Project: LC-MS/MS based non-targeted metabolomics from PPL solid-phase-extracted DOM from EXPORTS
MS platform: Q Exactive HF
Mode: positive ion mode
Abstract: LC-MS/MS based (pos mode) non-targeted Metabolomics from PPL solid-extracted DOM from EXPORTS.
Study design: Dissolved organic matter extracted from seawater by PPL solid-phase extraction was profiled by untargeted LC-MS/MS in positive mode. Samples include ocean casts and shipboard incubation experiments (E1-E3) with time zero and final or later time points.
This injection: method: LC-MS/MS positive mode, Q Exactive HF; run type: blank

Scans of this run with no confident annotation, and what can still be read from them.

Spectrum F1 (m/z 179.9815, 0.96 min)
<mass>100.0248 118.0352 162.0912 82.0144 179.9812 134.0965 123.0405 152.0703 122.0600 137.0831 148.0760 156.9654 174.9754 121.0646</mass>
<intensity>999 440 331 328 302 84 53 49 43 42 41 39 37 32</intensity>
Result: Neutral losses: SO3 to 100.0248.

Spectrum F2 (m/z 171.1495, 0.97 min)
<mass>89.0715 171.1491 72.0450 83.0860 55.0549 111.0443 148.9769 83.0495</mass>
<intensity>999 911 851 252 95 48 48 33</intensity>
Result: Likely formula C9H18N2O ([M+H]+, ion C9H19N2O+). (p = 0.90).
Ranked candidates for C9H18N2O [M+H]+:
- 3-Cyclohexyl-1,1-dimethylurea, CN(C)C(=O)NC1CCCCC1 14%
- not listed 86%
Peak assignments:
- 55.0549: C4H7+
- 72.0450: C3H6NO+
- 83.0860: C6H11+
- 89.0715: C3H9N2O+
- 171.1491: C9H19N2O+ precursor

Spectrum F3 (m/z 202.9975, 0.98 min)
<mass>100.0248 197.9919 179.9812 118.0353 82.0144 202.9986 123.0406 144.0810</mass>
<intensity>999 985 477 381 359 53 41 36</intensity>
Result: Probably not a sample metabolite as such: magnesium adduct ion, MgC4H7N2O4S+. (p = 0.50)

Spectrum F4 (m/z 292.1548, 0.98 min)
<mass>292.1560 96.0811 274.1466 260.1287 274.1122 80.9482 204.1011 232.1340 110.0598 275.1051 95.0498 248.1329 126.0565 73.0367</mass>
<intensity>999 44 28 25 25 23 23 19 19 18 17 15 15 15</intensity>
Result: Likely formula C16H21NO4 ([M+H]+, ion C16H22NO4+).

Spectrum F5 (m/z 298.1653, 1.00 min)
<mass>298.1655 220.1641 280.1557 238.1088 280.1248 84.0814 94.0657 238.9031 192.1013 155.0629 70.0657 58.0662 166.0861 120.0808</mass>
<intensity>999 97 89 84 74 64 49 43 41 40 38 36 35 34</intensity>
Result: Best ion formula, uncertain: C15H24NO5+. Another ion of the same compound would help confirm this. (p = 0.90).
Peak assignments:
- 58.0662: C3H8N+
- 70.0657: C4H8N+
- 84.0814: C5H10N+
- 94.0657: C6H8N+
- 120.0808: C8H10N+
- 166.0861: C9H12NO2+
- 238.1088: C12H16NO4+
- 280.1557: C15H22NO4+
- 298.1655: C15H24NO5+ precursor

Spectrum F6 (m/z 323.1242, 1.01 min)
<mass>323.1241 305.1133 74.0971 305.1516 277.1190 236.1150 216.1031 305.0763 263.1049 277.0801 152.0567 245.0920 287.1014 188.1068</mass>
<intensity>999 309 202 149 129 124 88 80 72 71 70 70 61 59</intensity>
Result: Likely formula C15H18N2O6 ([M+H]+, ion C15H19N2O6+). (p = 0.72).
Peak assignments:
- 74.0971: C4H12N+
- 152.0567: C4H10NO5+
- 188.1068: C12H14NO+
- 216.1031: C13H14NO2+
- 245.0920: C13H13N2O3+
- 277.1190: C14H17N2O4+
- 305.1133: C15H17N2O5+
- 323.1241: C15H19N2O6+ precursor

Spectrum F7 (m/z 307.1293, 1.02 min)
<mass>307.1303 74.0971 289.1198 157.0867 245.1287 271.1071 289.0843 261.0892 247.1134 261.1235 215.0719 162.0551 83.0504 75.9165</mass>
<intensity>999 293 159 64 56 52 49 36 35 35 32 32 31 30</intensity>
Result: Best ion formula, uncertain: C15H19N2O5+. This scan alone may not settle the call. (p = 0.79).
Peak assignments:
- 74.0971: C4H12N+
- 157.0867: C8H13O3+
- 162.0551: C9H8NO2+
- 215.0719: C13H11O3+
- 245.1287: C14H17N2O2+
- 261.1235: C14H17N2O3+
- 289.1198: C15H17N2O4+
- 307.1303: C15H19N2O5+ precursor

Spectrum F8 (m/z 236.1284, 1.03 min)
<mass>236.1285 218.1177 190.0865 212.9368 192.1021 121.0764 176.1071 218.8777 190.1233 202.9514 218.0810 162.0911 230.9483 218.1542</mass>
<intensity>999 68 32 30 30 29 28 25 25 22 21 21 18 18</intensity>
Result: Best ion formula, uncertain: C13H18NO3+. (p = 0.80).
Peak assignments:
- 162.0911: C10H12NO+
- 176.1071: C11H14NO+
- 190.0865: C11H12NO2+
- 190.1233: C12H16NO+
- 192.1021: C11H14NO2+
- 218.1177: C13H16NO2+
- 236.1285: C13H18NO3+ precursor

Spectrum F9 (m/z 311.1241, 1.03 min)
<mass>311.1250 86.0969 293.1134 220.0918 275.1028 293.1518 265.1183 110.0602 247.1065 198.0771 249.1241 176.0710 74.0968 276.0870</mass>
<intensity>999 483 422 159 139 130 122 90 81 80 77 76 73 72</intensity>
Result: Likely formula C14H18N2O6 ([M+H]+, ion C14H19N2O6+). (p = 0.77).
Ranked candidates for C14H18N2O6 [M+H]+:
- O=C(O)CCCCN=CC=C1C=C(C(=O)O)NC(C(=O)O)C1 19%
- Valine-betaxanthin, CC(C)C(N=CC=C1C=C(C(=O)O)NC(C(=O)O)C1)C(=O)O 3%
- not listed 78%
Peak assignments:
- 74.0968: C4H12N+
- 86.0969: C5H12N+
- 110.0602: C6H8NO+
- 176.0710: C10H10NO2+
- 198.0771: C9H12NO4+
- 249.1241: C13H17N2O3+
- 265.1183: C13H17N2O4+
- 275.1028: C14H15N2O4+
- 276.0870: C14H14NO5+
- 293.1134: C14H17N2O5+
- 311.1250: C14H19N2O6+ precursor

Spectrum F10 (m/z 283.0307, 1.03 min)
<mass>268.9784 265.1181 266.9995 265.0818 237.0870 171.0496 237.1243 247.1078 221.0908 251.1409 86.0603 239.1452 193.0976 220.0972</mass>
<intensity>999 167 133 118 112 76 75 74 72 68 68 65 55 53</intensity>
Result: No annotation.

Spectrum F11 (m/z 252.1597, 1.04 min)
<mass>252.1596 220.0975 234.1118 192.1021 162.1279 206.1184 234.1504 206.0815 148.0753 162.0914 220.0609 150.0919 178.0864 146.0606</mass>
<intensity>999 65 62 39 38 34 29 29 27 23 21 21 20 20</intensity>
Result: Likely formula C14H21NO3 ([M+H]+, ion C14H22NO3+). (p = 0.82).
Peak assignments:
- 148.0753: C9H10NO+
- 150.0919: C9H12NO+
- 162.0914: C10H12NO+
- 162.1279: C11H16N+
- 178.0864: C10H12NO2+
- 192.1021: C11H14NO2+
- 206.1184: C12H16NO2+
- 234.1504: C14H20NO2+
- 252.1596: C14H22NO3+ precursor

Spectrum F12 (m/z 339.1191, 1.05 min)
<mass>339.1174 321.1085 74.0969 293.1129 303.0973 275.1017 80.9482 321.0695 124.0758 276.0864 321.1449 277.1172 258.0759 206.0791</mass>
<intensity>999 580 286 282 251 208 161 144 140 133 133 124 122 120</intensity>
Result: Neutral losses: H2O to 321.1085. By mass alone: 124.0758 C7H10NO+, 74.0969 C4H12N+.

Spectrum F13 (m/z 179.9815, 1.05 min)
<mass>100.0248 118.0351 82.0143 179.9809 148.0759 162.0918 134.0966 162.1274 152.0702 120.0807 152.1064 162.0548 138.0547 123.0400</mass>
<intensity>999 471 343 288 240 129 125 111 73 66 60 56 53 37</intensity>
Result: Neutral losses: SO3 to 100.0248.

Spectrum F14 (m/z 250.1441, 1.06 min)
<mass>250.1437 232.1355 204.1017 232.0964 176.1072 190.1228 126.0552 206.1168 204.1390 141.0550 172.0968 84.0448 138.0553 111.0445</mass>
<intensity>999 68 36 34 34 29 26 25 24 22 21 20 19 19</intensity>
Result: The ion is C14H20NO3+. (p = 1.00).
Peak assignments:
- 84.0448: C4H6NO+
- 111.0445: C6H7O2+
- 126.0552: C6H8NO2+
- 138.0553: C7H8NO2+
- 141.0550: C7H9O3+
- 172.0968: C8H14NO3+
- 176.1072: C11H14NO+
- 190.1228: C12H16NO+
- 204.1017: C12H14NO2+
- 204.1390: C13H18NO+
- 250.1437: C14H20NO3+ precursor

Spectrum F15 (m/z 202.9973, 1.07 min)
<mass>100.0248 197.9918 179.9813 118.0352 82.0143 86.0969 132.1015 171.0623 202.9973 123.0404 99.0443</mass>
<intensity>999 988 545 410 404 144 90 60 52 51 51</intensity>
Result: Probably not a sample metabolite as such: magnesium adduct ion, MgC4H7N2O4S+. (p = 0.50)

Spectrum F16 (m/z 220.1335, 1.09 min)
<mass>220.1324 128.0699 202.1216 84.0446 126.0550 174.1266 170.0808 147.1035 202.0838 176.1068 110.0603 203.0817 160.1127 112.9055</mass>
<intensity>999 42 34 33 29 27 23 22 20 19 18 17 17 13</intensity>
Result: Neutral losses: C2H4O2 to 160.1127. By mass alone: 160.1127 C11H14N+, 126.0550 C6H8NO2+, 110.0603 C6H8NO+, 84.0446 C4H6NO+. Possible markers: 84.0446 (glutamate or glutamine fragment).

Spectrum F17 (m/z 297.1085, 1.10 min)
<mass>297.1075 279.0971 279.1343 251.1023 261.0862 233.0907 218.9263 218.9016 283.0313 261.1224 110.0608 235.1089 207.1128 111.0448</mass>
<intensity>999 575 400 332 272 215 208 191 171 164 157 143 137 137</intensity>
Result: Likely formula C13H16N2O6 ([M+H]+, ion C13H17N2O6+).

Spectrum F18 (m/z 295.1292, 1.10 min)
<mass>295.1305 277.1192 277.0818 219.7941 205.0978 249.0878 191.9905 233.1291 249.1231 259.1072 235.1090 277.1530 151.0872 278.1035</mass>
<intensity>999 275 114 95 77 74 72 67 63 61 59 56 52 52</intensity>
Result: Best ion formula, uncertain: C14H19N2O5+. (p = 0.54).
Peak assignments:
- 151.0872: C8H11N2O+
- 205.0978: C11H13N2O2+
- 233.1291: C13H17N2O2+
- 235.1090: C12H15N2O3+
- 249.0878: C12H13N2O4+
- 277.1192: C14H17N2O4+
- 278.1035: C14H16NO5+
- 295.1305: C14H19N2O5+ precursor

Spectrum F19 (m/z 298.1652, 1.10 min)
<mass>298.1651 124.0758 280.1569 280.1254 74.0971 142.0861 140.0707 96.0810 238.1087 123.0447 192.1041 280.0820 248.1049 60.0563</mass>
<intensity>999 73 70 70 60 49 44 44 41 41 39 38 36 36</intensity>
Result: Best ion formula, uncertain: C15H24NO5+. (p = 0.67).
Ranked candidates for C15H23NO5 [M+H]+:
- C=CCC1CC(C(=O)OCC)N(C(=O)OC(C)(C)C)C1=O 14%
- CCC=C1CC(C(=O)OCC)N(C(=O)OC(C)(C)C)C1=O 3%
- not listed 83%
Peak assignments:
- 74.0971: C4H12N+
- 96.0810: C6H10N+
- 123.0447: C7H7O2+
- 124.0758: C7H10NO+
- 140.0707: C7H10NO2+
- 142.0861: C7H12NO2+
- 238.1087: C12H16NO4+
- 248.1049: C14H16O4+•
- 298.1651: C15H24NO5+ precursor

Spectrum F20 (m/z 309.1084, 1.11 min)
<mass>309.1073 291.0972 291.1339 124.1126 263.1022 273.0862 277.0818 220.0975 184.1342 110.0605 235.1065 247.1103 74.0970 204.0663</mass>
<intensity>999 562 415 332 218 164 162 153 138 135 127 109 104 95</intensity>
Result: By mass alone: 124.1126 C8H14N+, 110.0605 C6H8NO+, 74.0970 C4H12N+.

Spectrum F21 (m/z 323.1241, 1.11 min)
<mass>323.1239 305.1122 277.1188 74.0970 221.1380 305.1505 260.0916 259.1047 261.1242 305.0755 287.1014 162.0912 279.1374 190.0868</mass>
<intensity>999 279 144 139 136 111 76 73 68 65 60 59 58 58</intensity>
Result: The ion is C15H19N2O6+.

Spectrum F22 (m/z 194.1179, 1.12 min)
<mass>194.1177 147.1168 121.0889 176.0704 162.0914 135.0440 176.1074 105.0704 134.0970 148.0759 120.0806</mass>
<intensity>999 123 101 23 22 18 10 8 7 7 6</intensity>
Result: The ion is C11H16NO2+.

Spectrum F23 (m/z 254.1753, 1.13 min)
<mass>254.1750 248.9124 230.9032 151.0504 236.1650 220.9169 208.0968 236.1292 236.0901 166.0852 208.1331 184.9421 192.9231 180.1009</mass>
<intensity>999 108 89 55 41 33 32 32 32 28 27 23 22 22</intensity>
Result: The ion is C14H24NO3+. Another ion of the same compound would help confirm this.

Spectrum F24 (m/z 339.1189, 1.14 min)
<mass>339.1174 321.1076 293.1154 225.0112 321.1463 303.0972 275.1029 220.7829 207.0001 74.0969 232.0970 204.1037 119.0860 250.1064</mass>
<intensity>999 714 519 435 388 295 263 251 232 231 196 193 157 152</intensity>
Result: Likely formula C15H18N2O7 ([M+H]+, ion C15H19N2O7+).

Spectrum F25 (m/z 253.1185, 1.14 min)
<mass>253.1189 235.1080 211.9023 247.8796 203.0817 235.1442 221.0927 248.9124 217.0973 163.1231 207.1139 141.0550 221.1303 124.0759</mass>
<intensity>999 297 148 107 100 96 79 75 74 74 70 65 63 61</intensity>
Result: Best ion formula, uncertain: C12H17N2O4+. (p = 0.64).
Ranked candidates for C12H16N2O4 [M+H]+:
- 3-ethyl-2,5-pyrazinedipropanoic acid, CCc1nc(CCC(=O)O)cnc1CCC(=O)O 26%
- not listed 74%
Peak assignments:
- 124.0759: C7H10NO+
- 141.0550: C7H9O3+
- 163.1231: C10H15N2+
- 203.0817: C11H11N2O2+
- 207.1139: C11H15N2O2+
- 217.0973: C12H13N2O2+
- 221.0927: C11H13N2O3+
- 235.1080: C12H15N2O3+
- 253.1189: C12H17N2O4+ precursor

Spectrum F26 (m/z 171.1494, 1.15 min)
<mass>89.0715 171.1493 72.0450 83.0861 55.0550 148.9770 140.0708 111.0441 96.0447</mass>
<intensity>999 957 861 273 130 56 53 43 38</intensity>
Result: Likely formula C9H18N2O ([M+H]+, ion C9H19N2O+). (p = 0.89).
Ranked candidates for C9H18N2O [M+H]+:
- 3-Cyclohexyl-1,1-dimethylurea, CN(C)C(=O)NC1CCCCC1 14%
- not listed 86%
Peak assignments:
- 55.0550: C4H7+
- 72.0450: C3H6NO+
- 83.0861: C6H11+
- 89.0715: C3H9N2O+
- 171.1493: C9H19N2O+ precursor

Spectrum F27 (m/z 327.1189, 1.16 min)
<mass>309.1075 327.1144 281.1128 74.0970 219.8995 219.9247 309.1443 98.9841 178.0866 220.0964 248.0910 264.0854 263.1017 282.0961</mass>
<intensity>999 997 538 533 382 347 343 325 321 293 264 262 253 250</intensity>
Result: Best ion formula, uncertain: C14H19N2O7+.

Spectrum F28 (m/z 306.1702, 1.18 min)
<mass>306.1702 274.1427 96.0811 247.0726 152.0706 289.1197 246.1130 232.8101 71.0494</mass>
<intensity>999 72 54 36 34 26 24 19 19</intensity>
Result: Best ion formula, uncertain: C17H24NO4+. This scan alone may not settle the call.

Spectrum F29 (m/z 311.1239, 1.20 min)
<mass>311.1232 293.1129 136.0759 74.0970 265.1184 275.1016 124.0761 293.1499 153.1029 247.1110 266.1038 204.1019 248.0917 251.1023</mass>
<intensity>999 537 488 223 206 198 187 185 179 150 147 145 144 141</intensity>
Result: Likely formula C14H18N2O6 ([M+H]+, ion C14H19N2O6+). (p = 0.72).
Peak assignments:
- 74.0970: C4H12N+
- 124.0761: C7H10NO+
- 136.0759: C8H10NO+
- 153.1029: C8H13N2O+
- 204.1019: C12H14NO2+
- 248.0917: C13H14NO4+
- 265.1184: C13H17N2O4+
- 266.1038: C13H16NO5+
- 311.1232: C14H19N2O6+ precursor
